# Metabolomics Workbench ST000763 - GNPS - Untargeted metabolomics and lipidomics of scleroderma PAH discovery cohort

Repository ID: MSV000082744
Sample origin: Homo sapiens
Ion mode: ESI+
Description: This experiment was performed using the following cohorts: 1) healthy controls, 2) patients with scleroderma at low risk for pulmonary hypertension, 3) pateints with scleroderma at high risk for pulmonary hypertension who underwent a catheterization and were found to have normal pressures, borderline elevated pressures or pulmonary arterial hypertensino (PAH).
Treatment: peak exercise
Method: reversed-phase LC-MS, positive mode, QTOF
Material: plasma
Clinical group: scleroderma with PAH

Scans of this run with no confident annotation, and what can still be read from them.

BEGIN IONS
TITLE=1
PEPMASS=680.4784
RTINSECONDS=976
495.2652 160 C30H40O4P+
551.3307 202 C34H48O4P+
607.3923 317 C38H56O4P+ (loss of C4H11N)
663.4558 999 C42H64O4P+ (loss of NH3)
680.4796 190 C42H67NO4P+ (precursor)
END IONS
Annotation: Likely Tris(2,4-di-tert-butylphenyl)phosphate, CC(C)(C)c1ccc(OP(=O)(Oc2ccc(C(C)(C)C)cc2C(C)(C)C)Oc2ccc(C(C)(C)C)cc2C(C)(C)C)c(C(C)(C)C)c1 (C42H63O4P, [M+NH4]+). Confidence 0.73.
Candidates for C42H63O4P [M+NH4]+, with the chance of each: Tris(2,4-di-tert-butylphenyl)phosphate, CC(C)(C)c1ccc(OP(=O)(Oc2ccc(C(C)(C)C)cc2C(C)(C)C)Oc2ccc(C(C)(C)C)cc2C(C)(C)C)c(C(C)(C)C)c1: 73%; tris(3,5-ditert-butylphenyl) phosphate, CC(C)(C)c1cc(OP(=O)(Oc2cc(C(C)(C)C)cc(C(C)(C)C)c2)Oc2cc(C(C)(C)C)cc(C(C)(C)C)c2)cc(C(C)(C)C)c1: 4%; other: 23%

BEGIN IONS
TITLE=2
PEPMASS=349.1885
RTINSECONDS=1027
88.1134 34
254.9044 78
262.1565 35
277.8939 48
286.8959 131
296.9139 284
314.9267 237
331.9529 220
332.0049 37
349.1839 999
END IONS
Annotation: Low-mass fragments fit 88.1134 C5H14N+. No formula scored well. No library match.

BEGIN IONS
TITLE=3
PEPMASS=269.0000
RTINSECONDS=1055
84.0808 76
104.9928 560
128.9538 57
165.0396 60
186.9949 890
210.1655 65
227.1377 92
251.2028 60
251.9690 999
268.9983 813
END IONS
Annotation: No formula scored well. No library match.

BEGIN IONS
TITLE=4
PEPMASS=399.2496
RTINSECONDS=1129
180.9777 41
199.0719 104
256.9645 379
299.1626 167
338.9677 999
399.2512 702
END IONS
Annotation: Tentative composition C18H40O7P+. Much of the strong signal is not assigned to this ion.
